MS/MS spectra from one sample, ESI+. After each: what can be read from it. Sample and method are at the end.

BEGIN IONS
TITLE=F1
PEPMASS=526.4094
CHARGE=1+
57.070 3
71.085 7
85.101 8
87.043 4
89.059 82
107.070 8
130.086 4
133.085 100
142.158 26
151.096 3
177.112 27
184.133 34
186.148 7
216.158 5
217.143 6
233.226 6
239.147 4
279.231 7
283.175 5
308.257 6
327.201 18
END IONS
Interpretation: Ion formula probably C30H56NO6+. RT = 10.4 min.
Annotated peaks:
- 308.257: C19H34NO2+
- 279.231: C18H31O2+
- 233.226: C17H29+
- 217.143: C11H21O4+
- 216.158: C11H22NO3+
- 186.148: C10H20NO2+
- 184.133: C10H18NO2+
- 142.158: C9H20N+
- 107.070: C4H11O3+
- 87.043: C4H7O2+
- 85.101: C6H13+
- 71.085: C5H11+

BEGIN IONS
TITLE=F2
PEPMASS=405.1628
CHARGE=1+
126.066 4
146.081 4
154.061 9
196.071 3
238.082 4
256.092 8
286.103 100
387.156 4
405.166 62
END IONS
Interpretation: Low-mass fragments fit 154.061 C6H8N3O2+. Tentative formulas, best first: C16H21N8O5+, score 0.10. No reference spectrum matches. RT = 2.7 min

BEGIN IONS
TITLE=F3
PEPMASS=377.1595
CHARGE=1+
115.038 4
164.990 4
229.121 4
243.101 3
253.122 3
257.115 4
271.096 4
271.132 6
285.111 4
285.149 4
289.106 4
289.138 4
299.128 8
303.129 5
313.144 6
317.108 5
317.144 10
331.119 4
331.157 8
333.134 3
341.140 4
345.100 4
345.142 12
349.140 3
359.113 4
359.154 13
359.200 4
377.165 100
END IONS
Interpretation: Neutral losses: CH2O2 + H2O to 313.144. Low-mass fragments fit 115.038 C5H7O3+. No confident formula. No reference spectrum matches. RT = 4.8 min

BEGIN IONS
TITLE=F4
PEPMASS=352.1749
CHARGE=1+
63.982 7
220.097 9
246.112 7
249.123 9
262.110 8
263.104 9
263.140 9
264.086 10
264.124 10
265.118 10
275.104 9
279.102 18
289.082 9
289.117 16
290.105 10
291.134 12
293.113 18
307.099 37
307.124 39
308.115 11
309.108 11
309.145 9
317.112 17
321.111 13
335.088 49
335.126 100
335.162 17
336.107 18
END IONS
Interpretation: Likely metal adduct ion. RT = 1.0 min

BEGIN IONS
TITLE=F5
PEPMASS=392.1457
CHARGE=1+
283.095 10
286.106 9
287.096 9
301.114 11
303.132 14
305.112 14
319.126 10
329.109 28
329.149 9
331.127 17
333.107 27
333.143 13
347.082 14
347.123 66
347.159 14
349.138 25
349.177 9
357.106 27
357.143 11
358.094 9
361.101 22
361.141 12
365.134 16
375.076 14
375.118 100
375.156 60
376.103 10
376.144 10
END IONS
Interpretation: Neutral losses: NH3 to 375.118, HCN to 365.134, CH3NO to 347.123. No confident formula. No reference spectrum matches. RT = 1.9 min

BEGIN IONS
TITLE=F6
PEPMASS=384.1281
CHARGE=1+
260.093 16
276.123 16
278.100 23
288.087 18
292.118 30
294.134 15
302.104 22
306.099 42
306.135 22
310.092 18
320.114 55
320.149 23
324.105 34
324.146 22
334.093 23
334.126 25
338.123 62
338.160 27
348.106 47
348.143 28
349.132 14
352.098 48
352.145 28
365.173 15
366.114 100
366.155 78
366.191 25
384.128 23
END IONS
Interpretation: Neutral losses: 2 H2O to 348.106, CH2O2 to 338.123. No confident formula. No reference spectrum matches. RT = 2.7 min

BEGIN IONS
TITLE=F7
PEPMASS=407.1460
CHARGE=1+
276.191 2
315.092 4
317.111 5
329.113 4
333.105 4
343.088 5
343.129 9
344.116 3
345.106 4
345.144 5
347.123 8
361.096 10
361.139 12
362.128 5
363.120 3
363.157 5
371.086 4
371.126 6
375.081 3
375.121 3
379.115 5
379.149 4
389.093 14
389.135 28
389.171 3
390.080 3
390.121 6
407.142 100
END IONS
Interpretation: Neutral losses: H2O to 389.135, 2 H2O to 371.126, CH2O2 to 361.139, CH2O2 + H2O to 343.129. No confident formula. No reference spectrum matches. RT = 1.5 min

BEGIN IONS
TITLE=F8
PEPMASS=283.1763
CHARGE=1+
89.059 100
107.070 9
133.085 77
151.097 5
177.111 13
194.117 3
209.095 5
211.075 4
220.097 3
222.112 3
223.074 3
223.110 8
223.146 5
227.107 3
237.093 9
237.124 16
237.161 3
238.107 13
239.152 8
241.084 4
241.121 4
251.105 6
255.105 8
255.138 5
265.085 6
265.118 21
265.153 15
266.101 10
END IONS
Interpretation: Low-mass fragments fit 133.085 C6H13O3+, 107.070 C4H11O3+, 89.059 C4H9O2+. Possible markers: 133.085 (polyethylene glycol unit), 89.059 (polyethylene glycol unit). No confident formula. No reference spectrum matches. RT = 2.7 min

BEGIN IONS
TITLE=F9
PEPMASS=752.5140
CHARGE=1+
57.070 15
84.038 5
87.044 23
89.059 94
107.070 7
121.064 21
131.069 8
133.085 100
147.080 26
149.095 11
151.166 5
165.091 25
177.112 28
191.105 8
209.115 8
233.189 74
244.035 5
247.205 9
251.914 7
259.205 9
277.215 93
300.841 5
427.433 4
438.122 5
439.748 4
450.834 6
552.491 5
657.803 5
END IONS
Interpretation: Tentatively CC(C)(C)CC(C)(C)c1ccc(OCCOCCOCCOCCOCCOCCOCCOCCOCCOCCOCCOCCO)cc1 (C38H70O13, [M+NH4]+). RT = 9.5 min.
Annotated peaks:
- 277.215: C18H29O2+
- 259.205: C18H27O+
- 247.205: C17H27O+
- 233.189: C16H25O+
- 191.105: C12H15O2+
- 177.112: C8H17O4+
- 165.091: C10H13O2+
- 149.095: C10H13O+
- 147.080: C10H11O+
- 133.085: C6H13O3+
- 131.069: C6H11O3+
- 121.064: C8H9O+
- 107.070: C4H11O3+
- 89.059: C4H9O2+
- 87.044: C4H7O2+
- 57.070: C4H9+
Candidates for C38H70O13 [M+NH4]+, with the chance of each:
- CC(C)(C)CC(C)(C)c1ccc(OCCOCCOCCOCCOCCOCCOCCOCCOCCOCCOCCOCCO)cc1 (56%)
- CCCCCCCCc1ccc(OCCOCCOCCOCCOCCOCCOCCOCCOCCOCCOCCOCCO)cc1 (8%)
- other (36%)

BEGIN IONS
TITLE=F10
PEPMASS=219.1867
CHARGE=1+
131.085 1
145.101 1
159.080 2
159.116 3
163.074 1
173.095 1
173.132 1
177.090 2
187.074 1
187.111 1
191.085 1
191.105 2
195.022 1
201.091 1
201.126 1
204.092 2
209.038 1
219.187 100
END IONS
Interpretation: Low-mass fragments fit 173.132 C13H17+, 159.116 C12H15+, 145.101 C11H13+. No confident formula. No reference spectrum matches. RT = 7.7 min

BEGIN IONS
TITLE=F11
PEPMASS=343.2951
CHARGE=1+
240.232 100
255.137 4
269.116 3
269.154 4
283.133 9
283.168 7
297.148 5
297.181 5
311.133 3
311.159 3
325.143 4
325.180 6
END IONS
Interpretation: Composition C19H39N2O3+; not identified further. Likely class: Carboxylic acids and derivatives. A better scan would help confirm this. RT = 7.5 min.
Annotated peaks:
- 240.232: C15H30NO+

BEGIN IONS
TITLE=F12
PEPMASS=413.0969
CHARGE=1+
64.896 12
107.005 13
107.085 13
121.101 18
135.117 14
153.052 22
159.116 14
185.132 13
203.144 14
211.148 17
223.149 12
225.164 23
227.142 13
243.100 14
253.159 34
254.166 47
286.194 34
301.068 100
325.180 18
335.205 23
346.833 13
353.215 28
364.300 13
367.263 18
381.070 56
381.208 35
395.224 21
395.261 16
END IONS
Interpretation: Neutral losses: CH4O to 381.070. Low-mass fragments fit 159.116 C12H15+, 135.117 C10H15+, 121.101 C9H13+, 107.085 C8H11+. No confident formula. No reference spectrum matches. RT = 9.8 min

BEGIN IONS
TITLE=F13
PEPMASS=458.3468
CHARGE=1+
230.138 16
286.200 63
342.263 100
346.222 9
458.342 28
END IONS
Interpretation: Tentative formulas, best first: C25H48NO6+, score 0.77. If C25H48NO6+: assigned ions: 346.222 C17H32NO6+, 342.263 C19H36NO4+, 286.200 C15H28NO4+, 230.138 C11H20NO4+. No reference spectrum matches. RT = 9.2 min

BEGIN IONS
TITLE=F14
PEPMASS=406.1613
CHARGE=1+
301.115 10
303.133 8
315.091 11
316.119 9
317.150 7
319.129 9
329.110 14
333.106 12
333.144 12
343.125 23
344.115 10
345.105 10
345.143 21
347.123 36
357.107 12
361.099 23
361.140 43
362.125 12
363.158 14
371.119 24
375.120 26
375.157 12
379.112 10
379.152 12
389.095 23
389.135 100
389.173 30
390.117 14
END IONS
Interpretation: Neutral losses: NH3 to 389.135, CH3NO to 361.140. No confident formula. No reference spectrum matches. RT = 2.2 min

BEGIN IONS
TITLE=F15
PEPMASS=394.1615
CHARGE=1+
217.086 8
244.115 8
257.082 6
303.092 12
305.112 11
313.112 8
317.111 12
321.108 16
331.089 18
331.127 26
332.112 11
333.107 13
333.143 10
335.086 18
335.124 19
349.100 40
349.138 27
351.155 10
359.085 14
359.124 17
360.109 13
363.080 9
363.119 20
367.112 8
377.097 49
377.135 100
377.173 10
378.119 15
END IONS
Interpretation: Neutral losses: NH3 to 377.135, CH5N to 363.119, H2O + NH3 to 359.124. No confident formula. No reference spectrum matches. RT = 1.2 min

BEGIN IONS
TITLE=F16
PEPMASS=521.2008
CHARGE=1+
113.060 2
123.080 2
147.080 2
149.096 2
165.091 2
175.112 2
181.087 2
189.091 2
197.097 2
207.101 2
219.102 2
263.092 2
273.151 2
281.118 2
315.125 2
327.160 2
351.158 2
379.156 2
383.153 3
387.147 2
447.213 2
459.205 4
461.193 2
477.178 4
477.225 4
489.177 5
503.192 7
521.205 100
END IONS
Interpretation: Neutral losses: C12H20O10 to 197.097. Low-mass fragments fit 165.091 C10H13O2+, 123.080 C8H11O+, 113.060 C6H9O2+. No confident formula. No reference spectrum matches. RT = 6.0 min

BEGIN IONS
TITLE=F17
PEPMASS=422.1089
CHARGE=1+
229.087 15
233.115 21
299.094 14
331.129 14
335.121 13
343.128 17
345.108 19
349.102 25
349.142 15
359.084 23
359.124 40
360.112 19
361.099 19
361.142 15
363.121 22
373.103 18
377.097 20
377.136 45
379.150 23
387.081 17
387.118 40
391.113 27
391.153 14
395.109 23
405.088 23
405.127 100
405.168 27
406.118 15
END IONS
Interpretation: No confident formula. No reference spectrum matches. RT = 1.0 min

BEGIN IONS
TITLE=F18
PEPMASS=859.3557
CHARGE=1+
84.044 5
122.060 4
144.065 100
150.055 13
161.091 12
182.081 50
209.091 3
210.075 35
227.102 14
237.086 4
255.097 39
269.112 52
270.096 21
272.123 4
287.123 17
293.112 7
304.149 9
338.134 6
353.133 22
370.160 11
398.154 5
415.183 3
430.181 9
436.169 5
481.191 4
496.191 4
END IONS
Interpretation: Ion formula probably C36H55N6O18+. RT = 4.3 min.
Annotated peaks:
- 370.160: C16H24N3O7+
- 338.134: C15H20N3O6+
- 304.149: C12H22N3O6+
- 293.112: C14H17N2O5+
- 272.123: C11H18N3O5+
- 270.096: C12H16NO6+
- 269.112: C12H17N2O5+
- 255.097: C11H15N2O5+
- 227.102: C10H15N2O4+
- 210.075: C10H12NO4+
- 182.081: C9H12NO3+
- 161.091: C6H13N2O3+
- 150.055: C8H8NO2+
- 144.065: C6H10NO3+
- 84.044: C4H6NO+

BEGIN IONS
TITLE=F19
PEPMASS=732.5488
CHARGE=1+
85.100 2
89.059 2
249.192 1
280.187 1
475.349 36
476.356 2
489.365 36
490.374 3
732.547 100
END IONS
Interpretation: Low-mass fragments fit 89.059 C4H9O2+. Tentative formulas, best first: C38H80NNaO8P+, score 0.17. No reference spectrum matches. RT = 9.8 min

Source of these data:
Source given for the study: environmental samples
Instrument: Q Exactive
Study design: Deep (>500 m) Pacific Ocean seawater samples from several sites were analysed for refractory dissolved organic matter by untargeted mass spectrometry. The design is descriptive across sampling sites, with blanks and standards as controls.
Sample metadata: material: deep seawater dissolved organic matter; setting: Eastern Tropical North Pacific, deep water (>500 m)
Title: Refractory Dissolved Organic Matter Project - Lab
